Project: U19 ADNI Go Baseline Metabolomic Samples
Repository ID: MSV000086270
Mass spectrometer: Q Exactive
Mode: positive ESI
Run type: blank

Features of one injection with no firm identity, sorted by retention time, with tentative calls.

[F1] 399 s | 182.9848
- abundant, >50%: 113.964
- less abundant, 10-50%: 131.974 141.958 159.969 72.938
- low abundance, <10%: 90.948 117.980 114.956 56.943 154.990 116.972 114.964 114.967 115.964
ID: Reads as inorganic or metal-containing ion.

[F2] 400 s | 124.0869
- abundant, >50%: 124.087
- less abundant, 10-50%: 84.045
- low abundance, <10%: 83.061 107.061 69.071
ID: C6H10N3+; most likely C6H9N3 as [M+H]+. No structure assigned.

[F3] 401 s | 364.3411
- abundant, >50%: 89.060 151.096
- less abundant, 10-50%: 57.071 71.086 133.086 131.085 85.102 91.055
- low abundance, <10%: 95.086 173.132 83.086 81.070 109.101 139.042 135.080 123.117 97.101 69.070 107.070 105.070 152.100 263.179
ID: [M+NH4]+ of C20H42O4; a weak lead is 2-[2-(2-tetradecoxyethoxy)ethoxy]ethanol, CCCCCCCCCCCCCCOCCOCCOCCO or something close to it. Likely class: Organooxygen compounds.
Assigned peaks: m/z 151.096 C6H15O4+ | m/z 109.101 C8H13+ | m/z 107.070 C4H11O3+ | m/z 105.070 C8H9+ | m/z 97.101 C7H13+ | m/z 95.086 C7H11+ | m/z 91.055 C7H7+ | m/z 85.102 C6H13+ | m/z 83.086 C6H11+ | m/z 81.070 C6H9+ | m/z 71.086 C5H11+ | m/z 69.070 C5H9+ | m/z 57.071 C4H9+
Chance of each structure for C20H42O4 [M+NH4]+: 2-[2-(2-tetradecoxyethoxy)ethoxy]ethanol, CCCCCCCCCCCCCCOCCOCCOCCO 0.61 | not listed 0.39

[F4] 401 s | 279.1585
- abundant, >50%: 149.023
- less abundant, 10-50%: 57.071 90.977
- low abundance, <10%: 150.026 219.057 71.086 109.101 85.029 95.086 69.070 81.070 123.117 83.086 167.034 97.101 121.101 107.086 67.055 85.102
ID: C16H23O4+; most likely C16H22O4 as [M+H]+. No structure assigned. Likely class: Benzene and substituted derivatives.
Assigned peaks: m/z 149.023 C8H5O3+ | m/z 109.101 C8H13+ | m/z 95.086 C7H11+ | m/z 85.029 C4H5O2+ | m/z 71.086 C5H11+ | m/z 69.070 C5H9+ | m/z 57.071 C4H9+
Chance of each structure for C16H22O4 [M+H]+: Dibutyl phthalate, CCCCOC(=O)c1ccccc1C(=O)OCCCC 0.30 | Diisobutyl phthalate, CC(C)COC(=O)c1ccccc1C(=O)OCC(C)C 0.08 | not listed 0.62

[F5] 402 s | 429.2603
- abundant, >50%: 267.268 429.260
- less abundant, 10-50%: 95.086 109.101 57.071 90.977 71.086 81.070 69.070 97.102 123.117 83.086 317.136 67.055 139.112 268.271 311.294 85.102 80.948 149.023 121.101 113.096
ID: Ion formula probably C24H38NaO5+.
Assigned peaks: m/z 429.260 C24H38NaO5+ precursor | m/z 317.136 C16H22NaO5+ | m/z 267.268 C18H35O+ | m/z 149.023 C8H5O3+ | m/z 139.112 C9H15O+ | m/z 113.096 C7H13O+ | m/z 109.101 C8H13+ | m/z 97.102 C7H13+ | m/z 95.086 C7H11+ | m/z 85.102 C6H13+ | m/z 83.086 C6H11+ | m/z 81.070 C6H9+ | m/z 71.086 C5H11+ | m/z 69.070 C5H9+ | m/z 67.055 C5H7+ | m/z 57.071 C4H9+

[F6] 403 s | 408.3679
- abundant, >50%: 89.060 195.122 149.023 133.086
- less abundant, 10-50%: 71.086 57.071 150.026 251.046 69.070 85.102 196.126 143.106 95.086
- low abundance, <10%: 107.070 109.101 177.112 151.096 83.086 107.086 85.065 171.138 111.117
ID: C22H50NO5+; most likely C22H46O5 as [M+NH4]+. No structure assigned.
Assigned peaks: m/z 195.122 C8H19O5+ | m/z 171.138 C10H19O2+ | m/z 151.096 C6H15O4+ | m/z 143.106 C8H15O2+ | m/z 111.117 C8H15+ | m/z 109.101 C8H13+ | m/z 107.086 C8H11+ | m/z 107.070 C4H11O3+ | m/z 95.086 C7H11+ | m/z 85.102 C6H13+ | m/z 85.065 C5H9O+ | m/z 83.086 C6H11+ | m/z 71.086 C5H11+ | m/z 69.070 C5H9+ | m/z 57.071 C4H9+
Chance of each structure for C22H46O5 [M+NH4]+: 2-[2-[2-(2-tetradecoxyethoxy)ethoxy]ethoxy]ethanol, CCCCCCCCCCCCCCOCCOCCOCCOCCO 0.18 | 2-[2-[2-(2-tetradecan-6-yloxyethoxy)ethoxy]ethoxy]ethanol, CCCCCCCCC(CCCCC)OCCOCCOCCOCCO 0.03 | not listed 0.79

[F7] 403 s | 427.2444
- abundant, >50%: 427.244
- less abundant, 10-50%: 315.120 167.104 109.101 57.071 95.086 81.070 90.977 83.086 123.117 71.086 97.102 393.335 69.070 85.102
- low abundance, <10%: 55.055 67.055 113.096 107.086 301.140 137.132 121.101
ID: C24H36NaO5+; most likely C24H36O5 as [M+Na]+. No structure assigned.
Assigned peaks: m/z 427.244 C24H36NaO5+ precursor | m/z 167.104 C8H16NaO2+ | m/z 137.132 C10H17+ | m/z 113.096 C7H13O+ | m/z 109.101 C8H13+ | m/z 107.086 C8H11+ | m/z 97.102 C7H13+ | m/z 95.086 C7H11+ | m/z 85.102 C6H13+ | m/z 83.086 C6H11+ | m/z 81.070 C6H9+ | m/z 71.086 C5H11+ | m/z 69.070 C5H9+ | m/z 67.055 C5H7+ | m/z 57.071 C4H9+ | m/z 55.055 C4H7+

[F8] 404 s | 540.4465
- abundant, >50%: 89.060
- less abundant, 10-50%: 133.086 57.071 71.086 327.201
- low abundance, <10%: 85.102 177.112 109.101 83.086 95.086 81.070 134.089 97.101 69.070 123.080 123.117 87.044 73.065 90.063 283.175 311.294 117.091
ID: C28H62NO8+; most likely C28H58O8 as [M+NH4]+. No structure assigned. Likely class: Organooxygen compounds.
Assigned peaks: m/z 327.201 C14H31O8+ | m/z 123.080 C8H11O+ | m/z 109.101 C8H13+ | m/z 97.101 C7H13+ | m/z 95.086 C7H11+ | m/z 85.102 C6H13+ | m/z 83.086 C6H11+ | m/z 81.070 C6H9+ | m/z 71.086 C5H11+ | m/z 69.070 C5H9+ | m/z 57.071 C4H9+
Chance of each structure for C28H58O8 [M+NH4]+: CCCCCCCCCCCCCCOCCOCCOCCOCCOCCOCCOCCO 0.38 | CCCCCCCCCCCCC(C)OCCOCCOCCOCCOCCOCCOCCO (in silico) 0.08 | not listed 0.54

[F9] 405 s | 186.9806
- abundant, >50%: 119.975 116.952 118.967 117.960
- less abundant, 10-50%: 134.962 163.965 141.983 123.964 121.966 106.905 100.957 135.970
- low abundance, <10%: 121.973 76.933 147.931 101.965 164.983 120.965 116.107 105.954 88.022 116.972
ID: Reads as inorganic or metal-containing ion.

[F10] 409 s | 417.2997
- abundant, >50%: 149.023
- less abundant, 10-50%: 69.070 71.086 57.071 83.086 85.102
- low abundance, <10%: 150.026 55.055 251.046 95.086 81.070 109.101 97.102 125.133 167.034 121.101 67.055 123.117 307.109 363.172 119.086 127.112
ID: Ion formula probably C26H41O4+.
Assigned peaks: m/z 167.034 C8H7O4+ | m/z 149.023 C8H5O3+ | m/z 125.133 C9H17+ | m/z 109.101 C8H13+ | m/z 97.102 C7H13+ | m/z 95.086 C7H11+ | m/z 85.102 C6H13+ | m/z 83.086 C6H11+ | m/z 81.070 C6H9+ | m/z 71.086 C5H11+ | m/z 69.070 C5H9+ | m/z 57.071 C4H9+ | m/z 55.055 C4H7+

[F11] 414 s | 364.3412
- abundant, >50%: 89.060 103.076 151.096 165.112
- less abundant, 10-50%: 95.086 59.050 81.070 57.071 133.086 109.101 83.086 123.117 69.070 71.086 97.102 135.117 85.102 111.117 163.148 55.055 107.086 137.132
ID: Ion formula probably C20H46NO4+. This spectrum alone may not be enough to confirm it.
Assigned peaks: m/z 165.112 C7H17O4+ | m/z 163.148 C12H19+ | m/z 151.096 C6H15O4+ | m/z 137.132 C10H17+ | m/z 111.117 C8H15+ | m/z 109.101 C8H13+ | m/z 107.086 C8H11+ | m/z 103.076 C5H11O2+ | m/z 97.102 C7H13+ | m/z 95.086 C7H11+ | m/z 85.102 C6H13+ | m/z 83.086 C6H11+ | m/z 81.070 C6H9+ | m/z 71.086 C5H11+ | m/z 69.070 C5H9+ | m/z 59.050 C3H7O+ | m/z 57.071 C4H9+ | m/z 55.055 C4H7+
Chance of each structure for C20H42O4 [M+NH4]+: 2-[2-(2-tetradecoxyethoxy)ethoxy]ethanol, CCCCCCCCCCCCCCOCCOCCOCCO 0.41 | not listed 0.59

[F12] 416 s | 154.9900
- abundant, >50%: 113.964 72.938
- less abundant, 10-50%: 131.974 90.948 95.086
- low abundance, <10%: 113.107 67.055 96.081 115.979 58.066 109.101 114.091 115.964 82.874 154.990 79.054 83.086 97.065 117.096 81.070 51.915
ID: Reads as iron adduct ion (FeC4H7N2O+).

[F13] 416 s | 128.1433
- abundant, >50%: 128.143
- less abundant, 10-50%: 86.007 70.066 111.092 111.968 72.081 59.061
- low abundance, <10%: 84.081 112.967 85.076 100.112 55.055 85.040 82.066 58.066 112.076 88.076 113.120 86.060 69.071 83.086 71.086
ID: Ion formula probably C8H18N+. This scan alone may not settle the call.

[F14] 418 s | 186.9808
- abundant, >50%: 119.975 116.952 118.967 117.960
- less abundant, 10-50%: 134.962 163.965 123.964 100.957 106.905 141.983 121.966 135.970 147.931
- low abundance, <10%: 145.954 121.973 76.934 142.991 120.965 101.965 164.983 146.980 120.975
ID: Reads as inorganic or metal-containing ion.

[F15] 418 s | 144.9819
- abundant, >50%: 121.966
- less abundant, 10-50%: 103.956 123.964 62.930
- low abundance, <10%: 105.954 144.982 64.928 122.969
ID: Reads as inorganic or metal-containing ion.

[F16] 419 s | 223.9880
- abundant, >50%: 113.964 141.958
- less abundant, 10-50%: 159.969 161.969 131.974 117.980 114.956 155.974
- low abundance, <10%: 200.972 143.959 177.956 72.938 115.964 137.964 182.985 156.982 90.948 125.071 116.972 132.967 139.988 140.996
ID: Reads as inorganic or metal-containing ion.

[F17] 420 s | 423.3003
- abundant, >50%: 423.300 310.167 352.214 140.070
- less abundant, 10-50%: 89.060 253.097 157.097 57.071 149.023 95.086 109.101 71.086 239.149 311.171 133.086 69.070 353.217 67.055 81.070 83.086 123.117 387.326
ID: Losses from the precursor: HCl to 387.326. By mass alone: 149.023 C8H5O3+, 140.070 C7H10NO2+, 133.086 C6H13O3+, 109.101 C8H13+, 95.086 C7H11+, 89.060 C4H9O2+, 83.086 C6H11+, 81.070 C6H9+, 71.086 C5H11+. Formula: undetermined. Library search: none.

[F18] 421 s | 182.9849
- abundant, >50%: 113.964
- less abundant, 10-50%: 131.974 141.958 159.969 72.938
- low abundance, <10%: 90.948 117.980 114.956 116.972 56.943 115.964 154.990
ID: Reads as inorganic or metal-containing ion.

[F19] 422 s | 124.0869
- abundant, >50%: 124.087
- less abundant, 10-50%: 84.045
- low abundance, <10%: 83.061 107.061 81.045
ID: C6H10N3+; most likely C6H9N3 as [M+H]+. No structure assigned.

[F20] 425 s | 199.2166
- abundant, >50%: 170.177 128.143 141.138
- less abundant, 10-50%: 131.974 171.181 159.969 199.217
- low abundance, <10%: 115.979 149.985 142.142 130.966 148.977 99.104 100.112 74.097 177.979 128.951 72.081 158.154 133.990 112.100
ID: Ion formula probably C12H27N2+.
Assigned peaks: m/z 199.217 C12H27N2+ precursor | m/z 141.138 C8H17N2+ | m/z 128.143 C8H18N+ | m/z 100.112 C6H14N+

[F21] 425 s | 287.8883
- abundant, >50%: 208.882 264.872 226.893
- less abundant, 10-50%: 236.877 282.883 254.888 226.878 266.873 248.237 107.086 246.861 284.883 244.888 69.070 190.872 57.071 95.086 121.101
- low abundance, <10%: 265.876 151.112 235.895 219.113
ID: Reads as inorganic or metal-containing ion.

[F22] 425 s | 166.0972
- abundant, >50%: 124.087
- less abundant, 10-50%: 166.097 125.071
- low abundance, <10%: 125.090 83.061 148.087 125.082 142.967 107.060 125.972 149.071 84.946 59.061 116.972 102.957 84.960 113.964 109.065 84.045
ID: C8H12N3O+; most likely C8H11N3O as [M+H]+. No structure assigned.
Assigned peaks: m/z 166.097 C8H12N3O+ precursor | m/z 149.071 C8H9N2O+ | m/z 148.087 C8H10N3+ | m/z 125.071 C6H9N2O+ | m/z 124.087 C6H10N3+ | m/z 107.060 C6H7N2+ | m/z 83.061 C4H7N2+ | m/z 59.061 C2H7N2+
Chance of each structure for C8H11N3O [M+H]+: N-(2,5-dimethylpyrimidin-4-yl)acetamide, CC(=O)Nc1nc(C)ncc1C (in silico) 0.09 | CC(=O)Nc1cnc(C)nc1C (in silico) 0.04 | CC(=O)Nc1nc(C)cnc1C (in silico) 0.04 | not listed 0.83
